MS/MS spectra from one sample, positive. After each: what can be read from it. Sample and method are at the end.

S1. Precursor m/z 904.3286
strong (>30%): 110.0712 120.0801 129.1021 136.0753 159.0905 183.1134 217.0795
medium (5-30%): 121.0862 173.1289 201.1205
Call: Unassigned. RT 7.9 min.

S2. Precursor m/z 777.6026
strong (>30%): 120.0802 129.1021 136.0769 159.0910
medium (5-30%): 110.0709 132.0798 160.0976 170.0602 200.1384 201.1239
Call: Fragments with one fitting formula: 159.0910 C10H11N2+. Possible markers: 159.0910 (tryptophan immonium). RT 8.0 min.

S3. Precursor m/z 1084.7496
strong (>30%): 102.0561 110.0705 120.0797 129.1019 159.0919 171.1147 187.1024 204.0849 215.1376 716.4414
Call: No confident match or formula. RT 8.0 min.

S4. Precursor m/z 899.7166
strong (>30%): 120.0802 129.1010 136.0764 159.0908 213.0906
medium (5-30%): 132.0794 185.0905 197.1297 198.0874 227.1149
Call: Fragments with one fitting formula: 136.0764 C8H10NO+. Possible markers: 136.0764 (tyrosine immonium). RT 8.3 min.

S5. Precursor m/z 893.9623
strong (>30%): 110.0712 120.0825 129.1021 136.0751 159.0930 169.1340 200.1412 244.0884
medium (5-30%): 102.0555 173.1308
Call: Fragments with one fitting formula: 169.1340 C9H17N2O+, 102.0555 C4H8NO2+. RT 7.9 min.

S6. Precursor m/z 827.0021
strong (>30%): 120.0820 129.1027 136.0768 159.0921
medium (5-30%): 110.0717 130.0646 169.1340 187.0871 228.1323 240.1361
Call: Fragments with one fitting formula: 169.1340 C9H17N2O+, 130.0646 C9H8N+. Possible markers: 130.0646 (indole methylene). RT 8.0 min.

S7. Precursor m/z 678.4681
strong (>30%): 184.0730 [C5H15NO4P+]
medium (5-30%): 129.1057 170.0523 212.1336 321.2414 [C20H33O3+] 322.2392 [C19H32NO3+] 454.1801 456.7084 457.3118 678.4686 [C35H69NO9P+ (precursor)]
Call: Ion formula probably C35H69NO9P+. Confidence 0.52. RT 10.1 min.

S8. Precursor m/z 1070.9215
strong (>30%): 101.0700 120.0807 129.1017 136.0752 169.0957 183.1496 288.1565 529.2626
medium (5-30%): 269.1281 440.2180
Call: Fragments with one fitting formula: 101.0700 C4H9N2O+. RT 8.0 min.

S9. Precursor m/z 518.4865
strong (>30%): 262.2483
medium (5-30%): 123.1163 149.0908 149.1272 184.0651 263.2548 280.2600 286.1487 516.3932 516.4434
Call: Fragments with one fitting formula: 149.1272 C6H17N2O2+, 149.0908 C5H13N2O3+, 123.1163 C9H15+. RT 13.5 min.

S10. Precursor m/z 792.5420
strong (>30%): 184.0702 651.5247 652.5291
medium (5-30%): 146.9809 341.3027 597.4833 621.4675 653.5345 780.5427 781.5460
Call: Losses from the precursor: C2H8NO4P to 651.5247. RT 13.5 min.

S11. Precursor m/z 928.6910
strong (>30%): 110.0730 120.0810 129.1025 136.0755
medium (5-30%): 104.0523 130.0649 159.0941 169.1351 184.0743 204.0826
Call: Fragments with one fitting formula: 130.0649 C9H8N+. Possible markers: 130.0649 (indole methylene). RT 8.0 min.

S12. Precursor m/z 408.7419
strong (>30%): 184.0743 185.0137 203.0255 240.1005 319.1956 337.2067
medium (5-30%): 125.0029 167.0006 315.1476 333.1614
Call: No confident match or formula. RT 8.4 min.

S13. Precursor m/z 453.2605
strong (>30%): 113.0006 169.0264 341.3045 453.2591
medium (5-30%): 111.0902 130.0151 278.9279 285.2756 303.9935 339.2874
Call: Unknown. RT 10.9 min.

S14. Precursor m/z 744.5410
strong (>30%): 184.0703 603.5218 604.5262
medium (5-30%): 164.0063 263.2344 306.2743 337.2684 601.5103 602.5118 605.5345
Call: Losses from the precursor: C2H8NO4P to 603.5218. RT 13.6 min.

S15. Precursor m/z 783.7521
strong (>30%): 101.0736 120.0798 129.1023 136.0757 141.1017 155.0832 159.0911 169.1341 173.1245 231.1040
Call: Fragments with one fitting formula: 169.1341 C9H17N2O+, 159.0911 C10H11N2+. Possible markers: 159.0911 (tryptophan immonium). RT 8.3 min.

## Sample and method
Organism: Homo sapiens
Instrument: maXis
Material: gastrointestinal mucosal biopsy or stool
Method: aqueous extract, maXis
Dataset: Human dataset
